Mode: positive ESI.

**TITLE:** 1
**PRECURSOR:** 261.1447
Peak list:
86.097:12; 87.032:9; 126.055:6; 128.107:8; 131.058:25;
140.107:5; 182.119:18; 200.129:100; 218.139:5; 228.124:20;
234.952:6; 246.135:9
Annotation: Fragments: 200.129 C10H18NO3+, 182.119 C10H16NO2+, 140.107 C8H14NO+, 128.107 C7H14NO+, 126.055 C6H8NO2+, 86.097 C5H12N+. Tentative composition C11H21N2O5+. Confidence 0.86. Elutes at 39 s.

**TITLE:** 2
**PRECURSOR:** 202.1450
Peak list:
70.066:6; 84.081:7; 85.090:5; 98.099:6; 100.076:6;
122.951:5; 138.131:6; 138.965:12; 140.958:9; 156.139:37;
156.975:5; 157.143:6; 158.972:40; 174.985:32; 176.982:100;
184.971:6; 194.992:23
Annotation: Precursor loses CH2O2 to 156.139. Tentative composition C10H20NO3+. The call may need more than this one scan. Much of the strong signal is not assigned to this ion. Elutes at 54 s.

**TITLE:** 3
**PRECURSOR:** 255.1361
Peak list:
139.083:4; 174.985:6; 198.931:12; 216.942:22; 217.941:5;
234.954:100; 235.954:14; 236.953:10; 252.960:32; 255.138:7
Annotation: Likely inorganic or metal-containing ion. Confidence 0.80. Elutes at 80 s.

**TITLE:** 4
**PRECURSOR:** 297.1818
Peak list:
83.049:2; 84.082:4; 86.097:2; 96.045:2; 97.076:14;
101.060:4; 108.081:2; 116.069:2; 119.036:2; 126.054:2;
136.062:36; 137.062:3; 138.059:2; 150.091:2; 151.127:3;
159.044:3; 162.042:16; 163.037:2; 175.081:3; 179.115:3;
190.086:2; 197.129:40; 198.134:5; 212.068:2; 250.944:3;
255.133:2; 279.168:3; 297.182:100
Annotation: Low-mass fragments fit 108.081 C7H10N+, 97.076 C5H9N2+, 86.097 C5H12N+, 84.082 C5H10N+. Formula: undetermined. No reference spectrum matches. Elutes at 178 s.

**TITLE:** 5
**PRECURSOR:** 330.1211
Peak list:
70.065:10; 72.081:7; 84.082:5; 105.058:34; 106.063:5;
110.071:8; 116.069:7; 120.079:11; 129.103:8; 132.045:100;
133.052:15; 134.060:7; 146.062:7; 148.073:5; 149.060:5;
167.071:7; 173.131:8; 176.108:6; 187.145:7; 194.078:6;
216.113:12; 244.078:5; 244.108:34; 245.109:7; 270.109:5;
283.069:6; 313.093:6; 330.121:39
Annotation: Low-mass fragments fit 110.071 C5H8N3+, 84.082 C5H10N+, 72.081 C4H10N+, 70.065 C4H8N+. Ranked ion formulas (unconfirmed): C15H16N5O4+, score 0.30; C11H22N3NaO5P+, score 0.14. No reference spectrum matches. Elutes at 180 s.

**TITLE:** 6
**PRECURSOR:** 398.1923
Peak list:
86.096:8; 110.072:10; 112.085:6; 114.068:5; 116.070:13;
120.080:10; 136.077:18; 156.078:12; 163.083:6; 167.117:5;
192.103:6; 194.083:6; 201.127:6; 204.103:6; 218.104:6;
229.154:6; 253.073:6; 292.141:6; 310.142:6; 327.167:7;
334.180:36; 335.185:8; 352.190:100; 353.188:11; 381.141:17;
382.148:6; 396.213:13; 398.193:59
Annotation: Low-mass fragments fit 86.096 C5H12N+. Ranked ion formulas (unconfirmed): C18H28N3O7+, score 0.16. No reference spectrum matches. Elutes at 183 s.

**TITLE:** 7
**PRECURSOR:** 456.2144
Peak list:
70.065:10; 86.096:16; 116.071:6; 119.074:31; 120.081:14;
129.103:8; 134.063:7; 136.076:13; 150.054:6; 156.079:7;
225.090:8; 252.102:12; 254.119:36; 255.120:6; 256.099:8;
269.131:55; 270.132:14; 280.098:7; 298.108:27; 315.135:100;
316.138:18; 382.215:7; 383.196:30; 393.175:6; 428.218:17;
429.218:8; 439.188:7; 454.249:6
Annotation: Precursor loses CO to 428.218. Main product ions: 315.135 C17H19N2O4+, 269.131 C16H17N2O2+. [M+H]+ of C24H29N3O6; a weak lead is Renieramide, CC(C)CC1NC(=O)C(N)Cc2ccc(O)c(c2)Oc2ccc(cc2)CC(C(=O)O)NC1=O or something close to it. Class: Carboxylic acids and derivatives. Confidence 0.51. Elutes at 197 s.
Possible structures for C24H29N3O6 [M+H]+ (probability): Renieramide, CC(C)CC1NC(=O)C(N)Cc2ccc(O)c(c2)Oc2ccc(cc2)CC(C(=O)O)NC1=O, p=0.35 | CCC(C)C1NC(=O)C(N)Cc2ccc(O)c(c2)Oc2ccc(cc2)CC(C(=O)O)NC1=O (in silico), p=0.07 | other, p=0.58

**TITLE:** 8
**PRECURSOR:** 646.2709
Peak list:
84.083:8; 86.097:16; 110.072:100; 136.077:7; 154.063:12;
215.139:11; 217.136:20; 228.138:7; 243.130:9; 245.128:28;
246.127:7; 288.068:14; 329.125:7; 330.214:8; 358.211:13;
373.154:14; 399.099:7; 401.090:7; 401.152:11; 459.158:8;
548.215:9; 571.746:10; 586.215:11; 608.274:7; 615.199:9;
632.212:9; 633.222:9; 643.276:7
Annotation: Low-mass fragments fit 136.077 C8H10NO+, 86.097 C5H12N+. Commonly read as 86.097 (leucine or isoleucine immonium), though other structures fit. Formula: undetermined. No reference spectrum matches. Elutes at 230 s.

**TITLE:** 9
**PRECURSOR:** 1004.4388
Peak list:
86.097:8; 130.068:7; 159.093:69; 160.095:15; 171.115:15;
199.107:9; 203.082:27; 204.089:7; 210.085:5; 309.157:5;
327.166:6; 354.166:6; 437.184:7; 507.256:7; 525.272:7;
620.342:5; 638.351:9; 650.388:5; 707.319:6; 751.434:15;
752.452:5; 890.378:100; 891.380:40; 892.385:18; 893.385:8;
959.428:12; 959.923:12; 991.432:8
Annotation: Low-mass fragments fit 159.093 C10H11N2+, 86.097 C5H12N+. Commonly read as 159.093 (tryptophan immonium), though other structures fit. Formula: undetermined. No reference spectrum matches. Elutes at 253 s.

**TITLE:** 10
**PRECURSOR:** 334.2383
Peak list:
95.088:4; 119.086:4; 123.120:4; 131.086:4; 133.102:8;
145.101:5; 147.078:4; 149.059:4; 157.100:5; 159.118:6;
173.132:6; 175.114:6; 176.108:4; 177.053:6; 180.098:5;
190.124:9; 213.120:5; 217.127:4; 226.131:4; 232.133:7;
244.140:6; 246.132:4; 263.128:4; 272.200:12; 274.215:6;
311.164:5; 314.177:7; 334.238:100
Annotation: Precursor loses C2H4O2 to 274.215. Tentative composition C20H32NO3+. A better scan would help confirm this. Elutes at 273 s.

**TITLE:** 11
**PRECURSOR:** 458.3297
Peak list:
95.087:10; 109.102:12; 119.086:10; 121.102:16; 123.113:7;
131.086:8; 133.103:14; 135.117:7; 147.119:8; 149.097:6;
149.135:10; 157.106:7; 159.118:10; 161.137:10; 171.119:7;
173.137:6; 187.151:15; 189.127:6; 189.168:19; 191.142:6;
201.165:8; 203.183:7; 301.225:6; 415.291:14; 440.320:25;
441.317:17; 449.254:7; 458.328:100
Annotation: Precursor loses H2O to 440.320. Tentative composition C28H44NO4+. A better scan would help confirm this. Elutes at 382 s.

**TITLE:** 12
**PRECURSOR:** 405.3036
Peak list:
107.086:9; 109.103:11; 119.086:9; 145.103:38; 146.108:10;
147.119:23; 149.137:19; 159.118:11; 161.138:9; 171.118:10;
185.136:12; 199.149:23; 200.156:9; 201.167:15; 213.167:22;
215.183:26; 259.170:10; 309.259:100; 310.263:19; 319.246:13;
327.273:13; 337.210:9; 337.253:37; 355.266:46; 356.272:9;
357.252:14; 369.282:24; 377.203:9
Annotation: Precursor loses 2 H2O to 369.282. [M+H]+ of C25H40O4; best candidate, uncertain: methyl (3alpha)-3-hydroxy-12-oxocholan-24-oate, COC(=O)CCC(C)C1CCC2C3CCC4CC(O)CCC4(C)C3CC(=O)C12C. Class: Steroids and steroid derivatives. A better scan would help confirm this. Confidence 0.54. Elutes at 414 s.
Possible structures for C25H40O4 [M+H]+ (probability): methyl (3alpha)-3-hydroxy-12-oxocholan-24-oate, COC(=O)CCC(C)C1CCC2C3CCC4CC(O)CCC4(C)C3CC(=O)C12C, p=0.54 | 7b-Hydroxy-3-oxo-5b-cholan-24-oate, COC(=O)CCC(C)C1CCC2C3C(O)CC4CC(=O)CCC4(C)C3CCC12C, p=0.06 | COC(=O)CCC(C)C1CCC2C3CCC4CCCCC4(C)C3C(O)C(=O)C12C, p=0.06 | COC1CCC2(C)C(CCC3C2CC(=O)C2(C)C(C(C)CCC(=O)O)CCC32)C1, p=0.03 | other, p=0.31

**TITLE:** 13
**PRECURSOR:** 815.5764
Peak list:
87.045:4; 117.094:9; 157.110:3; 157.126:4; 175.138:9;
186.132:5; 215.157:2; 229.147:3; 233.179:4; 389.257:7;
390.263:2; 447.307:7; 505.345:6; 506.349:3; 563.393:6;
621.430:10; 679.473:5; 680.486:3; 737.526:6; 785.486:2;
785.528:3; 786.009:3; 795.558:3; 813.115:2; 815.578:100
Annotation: Precursor loses C6H6 to 737.526. Low-mass fragments fit 87.045 C4H7O2+. Formula: undetermined. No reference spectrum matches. Elutes at 605 s.

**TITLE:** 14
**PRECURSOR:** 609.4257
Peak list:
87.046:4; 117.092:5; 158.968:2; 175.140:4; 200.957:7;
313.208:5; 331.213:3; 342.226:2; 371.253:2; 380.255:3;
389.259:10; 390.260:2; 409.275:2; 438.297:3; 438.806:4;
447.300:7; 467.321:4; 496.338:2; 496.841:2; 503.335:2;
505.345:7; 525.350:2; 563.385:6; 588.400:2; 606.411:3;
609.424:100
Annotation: Precursor loses C2H6O to 563.385. Low-mass fragments fit 117.092 C6H13O2+. Formula: undetermined. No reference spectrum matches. Elutes at 645 s.

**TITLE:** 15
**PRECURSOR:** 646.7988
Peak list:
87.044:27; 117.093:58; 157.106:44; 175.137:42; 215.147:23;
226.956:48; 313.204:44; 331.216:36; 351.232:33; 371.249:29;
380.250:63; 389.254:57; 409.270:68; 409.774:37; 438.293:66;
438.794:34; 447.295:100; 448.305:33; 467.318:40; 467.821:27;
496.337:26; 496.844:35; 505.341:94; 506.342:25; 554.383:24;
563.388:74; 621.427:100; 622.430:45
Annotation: Low-mass fragments fit 117.093 C6H13O2+, 87.044 C4H7O2+. Formula: undetermined. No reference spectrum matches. Elutes at 675 s.

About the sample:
Source: Mus musculus
Mass spectrometer: maXis
Study design: Mouse samples analysed by C18 reversed-phase LC-MS/MS in 96-well plate format as part of a SEED project.
Preparation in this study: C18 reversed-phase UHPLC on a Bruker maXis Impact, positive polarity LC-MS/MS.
Method: C18 reversed-phase UHPLC, positive mode, maXis Impact
Study: SEED - select analysis files
